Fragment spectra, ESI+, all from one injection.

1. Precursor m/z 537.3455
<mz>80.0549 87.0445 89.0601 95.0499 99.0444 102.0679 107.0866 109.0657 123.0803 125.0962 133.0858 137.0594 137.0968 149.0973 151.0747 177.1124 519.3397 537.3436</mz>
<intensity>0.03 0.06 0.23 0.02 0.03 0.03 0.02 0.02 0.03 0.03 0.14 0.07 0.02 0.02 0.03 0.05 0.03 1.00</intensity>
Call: Fragments with one fitting formula: 125.0962 C8H13O+, 123.0803 C8H11O+, 99.0444 C5H7O2+, 89.0601 C4H9O2+, 87.0445 C4H7O2+. Observed at 210 s.

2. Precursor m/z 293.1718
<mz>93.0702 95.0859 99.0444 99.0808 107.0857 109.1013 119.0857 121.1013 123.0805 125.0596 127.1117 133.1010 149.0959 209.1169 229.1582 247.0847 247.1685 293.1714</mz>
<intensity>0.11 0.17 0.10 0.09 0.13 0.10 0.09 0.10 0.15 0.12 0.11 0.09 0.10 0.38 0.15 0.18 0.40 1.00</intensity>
<assignment>"C7H9+" "C7H11+" "C5H7O2+" "C6H11O+" "C8H11+" "C8H13+" "C9H11+" "C9H13+" "C8H11O+" "C7H9O2+" "C8H15O+" "" "C10H13O+" "C12H17O3+ (loss of C3H9NaO)" "" "" "" "C15H26NaO4+ precursor"</assignment>
Call: Ion formula probably C15H26NaO4+. This spectrum alone may not be enough to confirm it. Confidence 0.58. Observed at 210 s.

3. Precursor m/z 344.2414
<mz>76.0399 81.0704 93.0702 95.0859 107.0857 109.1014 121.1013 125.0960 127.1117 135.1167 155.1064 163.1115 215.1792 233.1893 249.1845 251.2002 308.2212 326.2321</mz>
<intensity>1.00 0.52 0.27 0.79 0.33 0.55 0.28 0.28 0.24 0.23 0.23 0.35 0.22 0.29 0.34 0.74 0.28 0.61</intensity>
<assignment>"C2H6NO2+" "C6H9+" "C7H9+" "C7H11+" "C8H11+" "C8H13+" "C9H13+" "C8H13O+" "C8H15O+" "C10H15+" "C9H15O2+" "C11H15O+" "C16H23+" "C16H25O+" "C16H25O2+ (loss of C2H9NO3)" "C16H27O2+ (loss of C2H7NO3)" "C18H30NO3+ (loss of 2 H2O)" "C18H32NO4+ (loss of H2O)"</assignment>
Call: Ion formula probably C18H34NO5+. A better scan would help confirm this. Confidence 0.54. Observed at 210 s.

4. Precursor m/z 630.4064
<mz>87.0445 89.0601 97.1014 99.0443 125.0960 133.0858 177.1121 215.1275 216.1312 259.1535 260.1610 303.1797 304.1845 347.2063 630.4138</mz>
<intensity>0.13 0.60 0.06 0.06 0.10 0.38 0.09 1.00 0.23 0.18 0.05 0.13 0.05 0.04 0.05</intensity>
<assignment>"C4H7O2+" "C4H9O2+" "C7H13+" "C5H7O2+" "C8H13O+" "" "C8H17O4+" "C11H19O4+" "" "C13H23O5+" "" "C15H27O6+" "" "" ""</assignment>
Call: Ion formula probably C29H60NO13+. Confidence 0.56. Observed at 211 s.

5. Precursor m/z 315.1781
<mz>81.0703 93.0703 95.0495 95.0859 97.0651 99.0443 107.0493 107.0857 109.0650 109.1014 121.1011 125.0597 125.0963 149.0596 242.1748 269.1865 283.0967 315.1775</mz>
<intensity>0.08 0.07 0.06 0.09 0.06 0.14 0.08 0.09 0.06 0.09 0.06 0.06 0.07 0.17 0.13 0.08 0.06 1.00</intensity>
<assignment>"C6H9+" "C7H9+" "C6H7O+" "C7H11+" "C6H9O+" "C5H7O2+" "C7H7O+" "C8H11+" "C7H9O+" "C8H13+" "C9H13+" "C7H9O2+" "C8H13O+" "C9H9O2+" "" "" "" "C14H28NaO6+ precursor"</assignment>
Call: [M+Na]+ of C14H28O6; a weak lead is Octyl beta-D-glucopyranoside, CCCCCCCCOC1OC(CO)C(O)C(O)C1O or something close to it. This ion alone may not settle the call. Confidence 0.53. Observed at 211 s.

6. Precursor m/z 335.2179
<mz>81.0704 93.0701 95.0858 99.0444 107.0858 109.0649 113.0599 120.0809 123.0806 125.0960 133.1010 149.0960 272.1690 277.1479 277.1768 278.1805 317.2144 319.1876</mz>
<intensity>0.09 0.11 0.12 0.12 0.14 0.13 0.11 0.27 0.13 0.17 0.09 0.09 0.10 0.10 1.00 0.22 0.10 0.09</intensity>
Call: Fragments with one fitting formula: 125.0960 C8H13O+, 123.0806 C8H11O+, 120.0809 C8H10N+, 113.0599 C6H9O2+, 109.0649 C7H9O+, 107.0858 C8H11+, 99.0444 C5H7O2+, 95.0858 C7H11+, 93.0701 C7H9+, 81.0704 C6H9+. Observed at 212 s.

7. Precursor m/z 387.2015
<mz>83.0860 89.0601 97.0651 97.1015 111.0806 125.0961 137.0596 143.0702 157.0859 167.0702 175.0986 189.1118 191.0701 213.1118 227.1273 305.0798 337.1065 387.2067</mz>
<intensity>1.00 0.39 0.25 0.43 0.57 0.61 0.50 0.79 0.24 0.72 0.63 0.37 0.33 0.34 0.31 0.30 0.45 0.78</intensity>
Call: Formula candidates: C19H31O8+ (score 0.53, explains 81%). Assuming C19H31O8+: fragments: 227.1273 C12H19O4+, 213.1118 C11H17O4+, 191.0701 C11H11O3+, 189.1118 C9H17O4+, 167.0702 C9H11O3+, 157.0859 C8H13O3+, 143.0702 C7H11O3+, 137.0596 C8H9O2+, 125.0961 C8H13O+, 111.0806 C7H11O+, 97.1015 C7H13+, 97.0651 C6H9O+, 89.0601 C4H9O2+, 83.0860 C6H11+. Observed at 212 s.

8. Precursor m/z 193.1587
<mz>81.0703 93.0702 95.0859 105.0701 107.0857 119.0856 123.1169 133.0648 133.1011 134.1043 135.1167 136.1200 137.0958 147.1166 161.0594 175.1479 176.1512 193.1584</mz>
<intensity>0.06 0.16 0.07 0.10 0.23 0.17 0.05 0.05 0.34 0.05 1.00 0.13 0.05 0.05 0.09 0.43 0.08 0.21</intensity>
<assignment>"C6H9+" "C7H9+" "C7H11+ (loss of C6H10O)" "C8H9+ (loss of C5H12O)" "C8H11+ (loss of C5H10O)" "C9H11+ (loss of C4H10O)" "C9H15+ (loss of C4H6O)" "" "" "" "C10H15+ (loss of C3H6O)" "" "C9H13O+ (loss of C4H8)" "C11H15+ (loss of C2H6O)" "" "C13H19+ (loss of H2O)" "" "C13H21O+ precursor"</assignment>
Call: Ion C13H21O+, likely [M+H]+ of C13H20O; structure open. Confidence 0.80. Observed at 212 s.
Structure candidates for C13H20O [M+H]+, most likely first: Ionone, CC(=O)C=CC1C(C)=CCCC1(C)C (5%); 1-(3-methyl-6-prop-1-en-2-ylcyclohex-2-en-1-yl)propan-2-one, C=C(C)C1CCC(C)=CC1CC(C)=O (5%); pseudoionone, CC(=O)C=CC=C(C)CCC=C(C)C (4%); none of these (86%)

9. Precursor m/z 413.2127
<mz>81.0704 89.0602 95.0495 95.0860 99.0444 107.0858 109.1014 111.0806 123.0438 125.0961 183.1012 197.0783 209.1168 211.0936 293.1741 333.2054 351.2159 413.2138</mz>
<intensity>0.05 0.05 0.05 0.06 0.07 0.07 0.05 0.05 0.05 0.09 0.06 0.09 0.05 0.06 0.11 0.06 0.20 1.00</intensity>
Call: Fragments with one fitting formula: 125.0961 C8H13O+, 123.0438 C7H7O2+, 111.0806 C7H11O+, 109.1014 C8H13+, 107.0858 C8H11+, 99.0444 C5H7O2+, 95.0860 C7H11+, 95.0495 C6H7O+, 89.0602 C4H9O2+, 81.0704 C6H9+. Observed at 214 s.

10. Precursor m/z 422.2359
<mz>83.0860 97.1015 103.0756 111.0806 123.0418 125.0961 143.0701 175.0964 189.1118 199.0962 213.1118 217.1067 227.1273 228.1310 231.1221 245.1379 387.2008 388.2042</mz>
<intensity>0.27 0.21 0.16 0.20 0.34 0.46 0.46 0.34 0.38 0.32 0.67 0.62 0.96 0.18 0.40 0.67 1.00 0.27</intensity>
<assignment>"C6H11+" "C7H13+" "C5H11O2+" "C7H11O+" "" "C8H13O+" "C7H11O3+" "C8H15O4+" "C9H17O4+" "C10H15O4+" "C11H17O4+" "C10H17O5+" "C12H19O4+" "" "C11H19O5+" "C12H21O5+" "C19H31O8+ (loss of H2O + NH3)" ""</assignment>
Call: Ion formula probably C19H36NO9+. Observed at 214 s.

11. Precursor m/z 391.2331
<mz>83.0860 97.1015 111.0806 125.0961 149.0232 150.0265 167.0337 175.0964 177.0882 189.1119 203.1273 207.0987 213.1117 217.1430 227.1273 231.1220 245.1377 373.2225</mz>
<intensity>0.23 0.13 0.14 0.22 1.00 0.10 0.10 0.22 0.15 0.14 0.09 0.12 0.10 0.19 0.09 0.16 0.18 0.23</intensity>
<assignment>"C6H11+" "C7H13+" "C7H11O+" "C8H13O+" "C8H5O3+" "" "C8H7O4+" "C8H15O4+" "" "C9H17O4+" "C10H19O4+" "" "C11H17O4+" "C11H21O4+" "C12H19O4+" "C11H19O5+" "C12H21O5+" "C19H33O7+ (loss of H2O)"</assignment>
Call: Ion formula probably C19H35O8+. Observed at 214 s.

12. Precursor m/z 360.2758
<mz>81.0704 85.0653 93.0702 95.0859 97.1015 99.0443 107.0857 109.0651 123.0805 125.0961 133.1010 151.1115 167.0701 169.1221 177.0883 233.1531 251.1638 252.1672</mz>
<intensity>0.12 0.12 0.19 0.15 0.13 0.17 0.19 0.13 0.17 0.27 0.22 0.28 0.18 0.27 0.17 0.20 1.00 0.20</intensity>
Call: Fragments with one fitting formula: 169.1221 C10H17O2+, 151.1115 C10H15O+, 125.0961 C8H13O+, 123.0805 C8H11O+, 109.0651 C7H9O+, 107.0857 C8H11+, 99.0443 C5H7O2+, 97.1015 C7H13+, 95.0859 C7H11+, 93.0702 C7H9+, 85.0653 C5H9O+, 81.0704 C6H9+. Observed at 214 s.

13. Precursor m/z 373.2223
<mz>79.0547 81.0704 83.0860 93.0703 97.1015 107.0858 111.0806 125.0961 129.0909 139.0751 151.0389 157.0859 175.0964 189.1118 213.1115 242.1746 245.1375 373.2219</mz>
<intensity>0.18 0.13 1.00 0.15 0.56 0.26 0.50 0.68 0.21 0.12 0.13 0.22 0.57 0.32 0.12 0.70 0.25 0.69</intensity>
<assignment>"C6H7+" "C6H9+" "C6H11+" "C7H9+" "C7H13+" "C8H11+" "C7H11O+" "C8H13O+" "C7H13O2+" "C8H11O2+" "C8H7O3+" "C8H13O3+" "C8H15O4+" "C9H17O4+" "C11H17O4+" "" "C12H21O5+" "C19H33O7+ precursor"</assignment>
Call: Ion formula probably C19H33O7+. A better scan would help confirm this. Confidence 0.83. Observed at 215 s.

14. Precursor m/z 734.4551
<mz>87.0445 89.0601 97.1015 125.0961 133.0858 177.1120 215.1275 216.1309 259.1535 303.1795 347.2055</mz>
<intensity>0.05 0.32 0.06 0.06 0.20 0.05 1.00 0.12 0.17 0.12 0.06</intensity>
<assignment>"C4H7O2+" "C4H9O2+" "C7H13+" "C8H13O+" "" "C8H17O4+" "C11H19O4+" "" "C13H23O5+" "C15H27O6+" "C17H31O7+"</assignment>
Call: Ion C33H68NO16+, likely [M+NH4]+ of C33H64O16; structure open. Confidence 0.85. Observed at 215 s.

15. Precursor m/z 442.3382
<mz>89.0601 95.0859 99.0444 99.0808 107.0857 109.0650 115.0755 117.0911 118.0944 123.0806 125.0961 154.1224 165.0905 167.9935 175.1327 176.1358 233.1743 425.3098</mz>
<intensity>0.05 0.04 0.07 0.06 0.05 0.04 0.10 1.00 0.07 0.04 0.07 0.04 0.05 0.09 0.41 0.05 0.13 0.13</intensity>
<assignment>"C4H9O2+" "C7H11+" "C5H7O2+" "C6H11O+" "C8H11+" "C7H9O+" "C6H11O2+" "C6H13O2+" "" "C8H11O+" "C8H13O+" "C9H16NO+" "C10H13O2+" "" "C9H19O3+" "" "C12H25O4+" "C21H45O8+ (loss of NH3)"</assignment>
Call: Likely PPG (7), CC(O)COC(C)COC(C)COC(C)COC(C)COC(C)COC(C)CO or a close isomer (C21H44O8, [M+NH4]+). Confidence 0.81. Observed at 215 s.
Structure candidates for C21H44O8 [M+NH4]+, most likely first: PPG (7), CC(O)COC(C)COC(C)COC(C)COC(C)COC(C)COC(C)CO (44%); OCCCOCCCOCCCOCCCOCCCOCCCOCCCO (10%); CC(O)COCC(C)OCC(C)OCC(C)OCC(C)OCC(C)OCC(C)O (7%); none of these (39%)

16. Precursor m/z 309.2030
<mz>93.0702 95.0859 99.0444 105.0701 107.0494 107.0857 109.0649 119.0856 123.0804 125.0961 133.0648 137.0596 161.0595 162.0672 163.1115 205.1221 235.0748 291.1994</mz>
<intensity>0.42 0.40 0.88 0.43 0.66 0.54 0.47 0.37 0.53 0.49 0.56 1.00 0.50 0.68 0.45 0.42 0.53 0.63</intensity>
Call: Fragments with one fitting formula: 125.0961 C8H13O+, 109.0649 C7H9O+, 107.0857 C8H11+, 107.0494 C7H7O+, 105.0701 C8H9+, 99.0444 C5H7O2+, 95.0859 C7H11+, 93.0702 C7H9+. Observed at 216 s.

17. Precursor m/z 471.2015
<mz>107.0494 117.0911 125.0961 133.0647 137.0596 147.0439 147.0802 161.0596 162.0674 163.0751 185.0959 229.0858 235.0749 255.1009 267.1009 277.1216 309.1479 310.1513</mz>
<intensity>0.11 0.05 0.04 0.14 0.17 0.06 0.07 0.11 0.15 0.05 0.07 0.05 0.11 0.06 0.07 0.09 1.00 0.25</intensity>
<assignment>"C7H7O+" "C6H13O2+" "C8H13O+" "C9H9O+" "C8H9O2+" "C9H7O2+" "C10H11O+" "C10H9O2+" "C10H10O2+•" "C10H11O2+" "C13H13O+" "C14H13O3+" "C16H11O2+" "C16H15O3+" "C17H15O3+" "C19H17O2+" "C20H21O3+" ""</assignment>
Call: Ion formula probably C26H31O8+. Confidence 0.75. Observed at 217 s.

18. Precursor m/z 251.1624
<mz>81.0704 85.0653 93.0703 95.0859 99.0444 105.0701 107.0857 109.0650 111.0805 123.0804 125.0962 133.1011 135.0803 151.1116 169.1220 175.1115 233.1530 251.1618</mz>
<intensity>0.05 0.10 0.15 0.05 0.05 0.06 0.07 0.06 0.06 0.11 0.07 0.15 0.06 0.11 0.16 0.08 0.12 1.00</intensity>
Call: Mass differences fit H2O to 233.1530. Fragments with one fitting formula: 169.1220 C10H17O2+, 151.1116 C10H15O+, 135.0803 C9H11O+, 125.0962 C8H13O+, 123.0804 C8H11O+, 111.0805 C7H11O+, 109.0650 C7H9O+, 107.0857 C8H11+, 105.0701 C8H9+, 99.0444 C5H7O2+, 95.0859 C7H11+, 85.0653 C5H9O+, 81.0704 C6H9+. Observed at 218 s.

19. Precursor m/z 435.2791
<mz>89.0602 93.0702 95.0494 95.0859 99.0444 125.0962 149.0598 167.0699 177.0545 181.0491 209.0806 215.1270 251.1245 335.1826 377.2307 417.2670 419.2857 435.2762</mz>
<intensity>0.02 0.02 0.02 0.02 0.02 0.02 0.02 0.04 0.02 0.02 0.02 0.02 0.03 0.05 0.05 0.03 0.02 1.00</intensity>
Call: Fragments with one fitting formula: 125.0962 C8H13O+, 99.0444 C5H7O2+, 95.0859 C7H11+, 95.0494 C6H7O+, 93.0702 C7H9+, 89.0602 C4H9O2+. Observed at 219 s.

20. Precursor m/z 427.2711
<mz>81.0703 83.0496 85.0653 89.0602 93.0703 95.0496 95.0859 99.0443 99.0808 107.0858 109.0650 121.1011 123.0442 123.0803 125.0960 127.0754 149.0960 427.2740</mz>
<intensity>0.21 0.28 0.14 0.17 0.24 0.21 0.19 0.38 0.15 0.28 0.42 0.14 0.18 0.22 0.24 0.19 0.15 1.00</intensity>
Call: Fragments with one fitting formula: 149.0960 C10H13O+, 127.0754 C7H11O2+, 125.0960 C8H13O+, 123.0803 C8H11O+, 123.0442 C7H7O2+, 121.1011 C9H13+, 109.0650 C7H9O+, 107.0858 C8H11+, 99.0808 C6H11O+, 99.0443 C5H7O2+, 95.0859 C7H11+, 95.0496 C6H7O+, 93.0703 C7H9+, 89.0602 C4H9O2+, 85.0653 C5H9O+, 83.0496 C5H7O+, 81.0703 C6H9+. Observed at 219 s.

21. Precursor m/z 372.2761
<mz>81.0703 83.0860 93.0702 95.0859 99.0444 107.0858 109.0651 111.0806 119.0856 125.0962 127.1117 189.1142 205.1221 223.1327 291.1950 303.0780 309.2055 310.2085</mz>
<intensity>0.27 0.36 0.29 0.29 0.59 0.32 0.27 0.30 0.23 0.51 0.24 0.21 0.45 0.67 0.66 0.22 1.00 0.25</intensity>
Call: Fragments with one fitting formula: 127.1117 C8H15O+, 125.0962 C8H13O+, 119.0856 C9H11+, 111.0806 C7H11O+, 109.0651 C7H9O+, 107.0858 C8H11+, 99.0444 C5H7O2+, 95.0859 C7H11+, 93.0702 C7H9+, 83.0860 C6H11+, 81.0703 C6H9+. Observed at 220 s.

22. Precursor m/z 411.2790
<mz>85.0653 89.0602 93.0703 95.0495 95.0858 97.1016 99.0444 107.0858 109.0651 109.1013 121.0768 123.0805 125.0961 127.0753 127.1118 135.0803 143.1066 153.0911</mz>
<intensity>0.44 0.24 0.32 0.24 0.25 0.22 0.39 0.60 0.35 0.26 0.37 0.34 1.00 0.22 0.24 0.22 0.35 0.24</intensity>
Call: Fragments with one fitting formula: 153.0911 C9H13O2+, 143.1066 C8H15O2+, 135.0803 C9H11O+, 127.1118 C8H15O+, 127.0753 C7H11O2+, 125.0961 C8H13O+, 123.0805 C8H11O+, 109.1013 C8H13+, 109.0651 C7H9O+, 107.0858 C8H11+, 99.0444 C5H7O2+, 97.1016 C7H13+, 95.0858 C7H11+, 95.0495 C6H7O+, 93.0703 C7H9+, 89.0602 C4H9O2+, 85.0653 C5H9O+. Observed at 220 s.

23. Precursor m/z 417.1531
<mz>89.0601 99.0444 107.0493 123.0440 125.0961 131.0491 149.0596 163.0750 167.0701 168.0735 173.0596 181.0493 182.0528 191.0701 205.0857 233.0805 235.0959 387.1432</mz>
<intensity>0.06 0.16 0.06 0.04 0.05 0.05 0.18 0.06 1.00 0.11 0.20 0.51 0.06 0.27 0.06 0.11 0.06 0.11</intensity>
<assignment>"C4H9O2+" "C5H7O2+" "C7H7O+" "C7H7O2+" "C8H13O+" "C9H7O+" "C9H9O2+" "C10H11O2+" "C9H11O3+" "" "C11H9O2+" "C9H9O4+" "" "C11H11O3+" "C12H13O3+" "C13H13O4+" "C13H15O4+" "C21H23O7+ (loss of CH2O)"</assignment>
Call: Ion C22H25O8+, likely [M+H]+ of C22H24O8; structure open. Confidence 0.79. Observed at 220 s.
Structure candidates, most likely first: COc1cc(C2OCC3C(c4cc(OC)c5c(c4)OCO5)OCC23)cc(OC)c1O as [M+H]+ (7%); COc1cc(C2OCC3C(c4cc(OC)c(O)c(OC)c4)OCC23)cc(C=O)c1O as [M+H]+ (4%); Ciwujiatone, COc1cc(C(=O)C2COC(c3cc(OC)c(O)c(OC)c3)C2CO)cc(OC)c1O as [M+H-H2O]+ (4%); 1-Acetoxypinoresinol, COc1cc(C2OCC3(OC(C)=O)C(c4ccc(O)c(OC)c4)OCC23)ccc1O as [M+H]+ (4%); none of these (81%)

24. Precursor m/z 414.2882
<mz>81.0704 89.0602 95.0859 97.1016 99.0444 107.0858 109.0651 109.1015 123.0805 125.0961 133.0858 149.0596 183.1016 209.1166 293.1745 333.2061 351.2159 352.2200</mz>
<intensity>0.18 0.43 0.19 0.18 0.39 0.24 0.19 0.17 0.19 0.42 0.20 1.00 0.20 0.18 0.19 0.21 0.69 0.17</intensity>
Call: Fragments with one fitting formula: 125.0961 C8H13O+, 123.0805 C8H11O+, 109.1015 C8H13+, 109.0651 C7H9O+, 107.0858 C8H11+, 99.0444 C5H7O2+, 97.1016 C7H13+, 95.0859 C7H11+, 89.0602 C4H9O2+, 81.0704 C6H9+. Observed at 220 s.

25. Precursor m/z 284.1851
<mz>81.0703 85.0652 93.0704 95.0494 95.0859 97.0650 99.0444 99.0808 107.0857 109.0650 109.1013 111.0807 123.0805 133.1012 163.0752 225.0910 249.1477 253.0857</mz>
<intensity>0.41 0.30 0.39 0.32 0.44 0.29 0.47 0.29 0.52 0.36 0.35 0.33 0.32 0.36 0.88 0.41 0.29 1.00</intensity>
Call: Ion C15H26NO4+, likely [M+NH4]+ of C15H22O4; structure open. Observed at 222 s.

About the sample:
Listed for the study as a whole: Homo sapiens, environmental samples
Instrument: Orbitrap (Q-Exactive)
Preparation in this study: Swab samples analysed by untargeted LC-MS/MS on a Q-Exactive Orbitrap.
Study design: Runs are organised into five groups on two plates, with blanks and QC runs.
Material: swab
